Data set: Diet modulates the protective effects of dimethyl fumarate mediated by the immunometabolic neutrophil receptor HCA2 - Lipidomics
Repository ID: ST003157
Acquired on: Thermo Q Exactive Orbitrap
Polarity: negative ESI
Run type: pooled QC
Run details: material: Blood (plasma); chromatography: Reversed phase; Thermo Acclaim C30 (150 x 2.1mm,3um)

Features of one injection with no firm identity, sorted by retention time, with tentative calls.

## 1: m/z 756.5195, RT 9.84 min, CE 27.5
91.977, int 0.118 / 267.230, int 0.074 / 269.249, int 0.195 (C17H33O2-) / 279.233, int 1.000 (C18H31O2-) / 281.249, int 0.205 (C18H33O2-) / 329.335, int 0.041 / 455.932, int 0.038.
Which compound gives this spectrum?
Likely formula C41H76NO9P ([M-H]-, ion C41H75NO9P-). Class: Glycerophospholipids. Estimated probability 0.72. The spectrum may be mixed.

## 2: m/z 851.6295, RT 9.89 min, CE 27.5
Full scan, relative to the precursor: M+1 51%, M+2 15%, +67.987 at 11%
78.959, int 0.177 (O3P-) / 87.961, int 0.052 / 168.044, int 0.610 (C4H11NO4P-) / 791.608, int 1.000 (C46H84N2O6P-).
What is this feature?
A weak lead: SM 42:5;O2, C47H87N2O6P, [M+HCOO]-. Estimated probability 0.64.

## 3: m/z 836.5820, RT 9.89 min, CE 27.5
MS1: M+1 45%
61.978, int 0.076 / 91.975, int 0.423 / 134.118, int 0.075 (C6H16NO2-) / 303.233, int 1.000 (C20H31O2-) / 327.233, int 0.098 / 329.248, int 0.134 (C22H33O2-) / 472.323, int 0.108 (C25H47NO5P-) / 490.329, int 0.165 (C25H49NO6P-) / 529.488, int 0.096 / 740.978, int 0.095 / 776.562, int 0.115 (C45H79NO7P-) / 797.615, int 0.100.
What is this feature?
Likely formula C46H82NO7P ([M+HCOO]-, ion C47H83NO9P-). Class: Glycerophospholipids. Estimated probability 0.85.

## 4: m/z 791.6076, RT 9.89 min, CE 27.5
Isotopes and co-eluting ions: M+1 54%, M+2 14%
78.959, int 0.240 (O3P-) / 87.961, int 0.089 / 91.973, int 0.250 / 91.979, int 0.190 / 132.954, int 0.077 / 149.832, int 0.085 / 168.044, int 1.000 (C4H11NO4P-) / 255.234, int 0.121 (C16H31O2-) / 267.233, int 0.373 (C17H31O2-) / 268.237, int 0.219 / 281.247, int 0.096 / 282.254, int 0.106 / 432.380, int 0.084 / 515.826, int 0.082 / 559.481, int 0.085 / 569.016, int 0.090 / 629.714, int 0.113 / 731.554, int 0.122 (C43H76N2O5P-) / 733.386, int 0.089 / 779.682, int 0.089 / 791.606, int 0.756 (precursor).
Which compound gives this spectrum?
A weak lead: SM 41:5;O2, C46H85N2O6P, [M-H]-. This scan alone may not settle the call. Estimated probability 0.74.

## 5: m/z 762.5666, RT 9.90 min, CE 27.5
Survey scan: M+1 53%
91.971, int 0.272 / 91.977, int 0.543 / 110.139, int 0.196 / 227.201, int 0.679 (C14H27O2-) / 253.218, int 0.443 (C16H29O2-) / 255.233, int 1.000 (C16H31O2-) / 257.063, int 0.159 / 281.248, int 0.341 (C18H33O2-) / 513.369, int 0.178 / 545.367, int 0.166 / 619.235, int 0.199.
Which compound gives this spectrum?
Likely formula C40H80NO7P ([M+HCOO]-, ion C41H81NO9P-). Estimated probability 0.73.

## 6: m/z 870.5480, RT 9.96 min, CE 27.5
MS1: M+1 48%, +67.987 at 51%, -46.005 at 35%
91.975, int 0.742 / 112.981, int 0.171 / 112.987, int 1.000 (C2F3O2-) / 158.933, int 0.178 / 536.197, int 0.196 / 652.081, int 0.172 / 670.135, int 0.215 / 756.346, int 0.198.
Annotation?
Tentative composition C44H80F3NO10P-. This ion alone may not settle the call. Estimated probability 0.83.

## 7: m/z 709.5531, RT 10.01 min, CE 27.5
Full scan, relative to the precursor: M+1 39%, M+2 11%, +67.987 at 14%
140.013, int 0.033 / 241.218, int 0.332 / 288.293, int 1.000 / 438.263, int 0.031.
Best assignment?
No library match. Formula candidates: C37H78N2O8P- (score 0.20, explains 94%).

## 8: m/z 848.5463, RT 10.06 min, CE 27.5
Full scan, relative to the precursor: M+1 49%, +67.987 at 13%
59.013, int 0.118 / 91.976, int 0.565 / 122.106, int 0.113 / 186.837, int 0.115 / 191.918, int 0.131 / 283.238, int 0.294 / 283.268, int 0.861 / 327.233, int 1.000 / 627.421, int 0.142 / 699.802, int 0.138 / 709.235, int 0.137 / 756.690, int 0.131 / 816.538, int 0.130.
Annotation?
Tentative composition C47H79NO10P-. This scan alone may not settle the call.

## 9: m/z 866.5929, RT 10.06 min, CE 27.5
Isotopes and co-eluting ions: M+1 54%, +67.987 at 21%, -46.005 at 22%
91.972, int 0.343 / 91.978, int 0.341 / 106.030, int 0.157 (C6H4NO-) / 158.974, int 0.172 / 159.903, int 0.166 / 269.250, int 0.265 (C17H33O2-) / 295.264, int 0.405 (C19H35O2-) / 303.233, int 1.000 (C20H31O2-) / 329.251, int 0.313 (C22H33O2-) / 425.470, int 0.207 / 529.177, int 0.213 / 570.669, int 0.193.
Identity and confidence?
Tentative composition C48H85NO10P-. Class: Glycerophospholipids. Estimated probability 0.85.

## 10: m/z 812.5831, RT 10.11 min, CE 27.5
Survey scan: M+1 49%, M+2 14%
259.243, int 0.071 (C19H31-) / 303.233, int 1.000 (C20H31O2-) / 448.320, int 0.039 / 466.331, int 0.143 (C23H49NO6P-) / 752.559, int 0.074 (C43H79NO7P-).
What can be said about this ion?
A weak lead: PC O-36:4, C44H82NO7P, [M+HCOO]-. Estimated probability 0.59.

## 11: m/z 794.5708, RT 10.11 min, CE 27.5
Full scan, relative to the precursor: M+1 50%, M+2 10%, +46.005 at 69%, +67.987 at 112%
74.984, int 0.046 / 91.973, int 0.153 / 94.099, int 0.051 / 141.939, int 0.046 / 168.045, int 0.056 (C11H6NO-) / 255.234, int 0.401 (C16H31O2-) / 281.249, int 0.172 (C18H33O2-) / 303.233, int 0.115 (C20H31O2-) / 305.249, int 0.397 (C20H33O2-) / 331.264, int 1.000 (C22H35O2-) / 380.423, int 0.053 / 546.619, int 0.050 / 730.291, int 0.047.
What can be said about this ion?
Likely formula C45H82NO8P ([M-H]-, ion C45H81NO8P-). Class: Glycerophospholipids. Estimated probability 0.97.
Possible structures for C45H82NO8P [M-H]- (probability): PE-NMe2(16:0/22:4(7Z,10Z,13Z,16Z)), CCCCCC=CCC=CCC=CCC=CCCCCCC(=O)OC(COC(=O)CCCCCCCCCCCCCCC)COP(=O)(O)OCCN(C)C, p=0.18; PE-NMe2(18:1(9Z)/20:3(8Z,11Z,14Z)), CCCCCC=CCC=CCC=CCCCCCCC(=O)OC(COC(=O)CCCCCCCC=CCCCCCCCC)COP(=O)(O)OCCN(C)C, p=0.07; PE-NMe2(20:3(8Z,11Z,14Z)/18:1(9Z)), CCCCCC=CCC=CCC=CCCCCCCC(=O)OCC(COP(=O)(O)OCCN(C)C)OC(=O)CCCCCCCC=CCCCCCCCC, p=0.06; PE-NMe2(22:4(7Z,10Z,13Z,16Z)/16:0), CCCCCC=CCC=CCC=CCC=CCCCCCC(=O)OCC(COP(=O)(O)OCCN(C)C)OC(=O)CCCCCCCCCCCCCCC, p=0.05; something else, p=0.64

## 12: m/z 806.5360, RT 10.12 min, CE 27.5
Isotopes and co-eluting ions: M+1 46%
91.975, int 0.475 / 269.249, int 0.152 (C17H33O2-) / 279.234, int 0.575 (C18H31O2-) / 285.259, int 0.255 (C21H33-) / 329.249, int 1.000 (C22H33O2-) / 431.334, int 0.108 / 494.287, int 0.126 (C23H45NO8P-).
Best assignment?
Tentative composition C45H77NO9P-. Estimated probability 0.61.
Possible structures for C45H78NO9P [M-H]- (probability): CCCCCC=CCC=CCC=CCC=CCC=CCCC(=O)OCC(COP(=O)(O)OCCNC(=O)CCCCC)OC(=O)CCCCCCCCCCC, p=0.05; CCCCCC=CCC=CCC=CCC=CCC=CCCC(=O)OCC(COP(=O)(O)OCCNC(=O)CCCCCCCCC)OC(=O)CCCCCCC, p=0.05; CCCCCC=CCC=CCC=CCC=CCC=CCCC(=O)OCC(COP(=O)(O)OCCNC(=O)CCCCCCC)OC(=O)CCCCCCCCC, p=0.05; something else, p=0.85

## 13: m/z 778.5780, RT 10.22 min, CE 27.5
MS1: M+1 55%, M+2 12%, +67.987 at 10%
91.975, int 0.145 / 245.217, int 0.036 / 255.233, int 0.374 (C16H31O2-) / 259.245, int 0.068 (C19H31-) / 295.192, int 0.035 / 303.233, int 1.000 (C20H31O2-) / 329.246, int 0.048 / 438.030, int 0.035 / 474.339, int 0.045 (C25H49NO5P-) / 484.382, int 0.033 / 492.344, int 0.151 (C25H51NO6P-).
Identity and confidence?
Likely formula C45H82NO7P ([M-H]-, ion C45H81NO7P-). Class: Glycerophospholipids. Estimated probability 0.89.

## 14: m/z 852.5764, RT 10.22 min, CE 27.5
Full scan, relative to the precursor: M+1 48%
91.973, int 0.209 / 91.978, int 0.120 / 129.905, int 0.097 / 168.044, int 0.195 (C4H11NO4P-) / 178.033, int 0.108 / 255.233, int 0.422 (C16H31O2-) / 281.249, int 0.209 (C18H33O2-) / 285.259, int 0.319 (C21H33-) / 303.233, int 1.000 (C20H31O2-) / 329.247, int 0.732 (C22H33O2-) / 335.062, int 0.112 / 792.607, int 0.295.
What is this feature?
A weak lead: PC 38:5, C46H82NO8P, [M+HCOO]-. Estimated probability 0.62.

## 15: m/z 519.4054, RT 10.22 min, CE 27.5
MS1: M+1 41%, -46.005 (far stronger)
91.974, int 0.851 / 144.104, int 0.099 / 147.977, int 0.104 / 237.987, int 0.118 / 372.051, int 0.114 / 400.660, int 0.101 / 473.400, int 1.000 (C31H53O3-).
Identity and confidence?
Tentative composition C32H55O5-. Estimated probability 0.82.
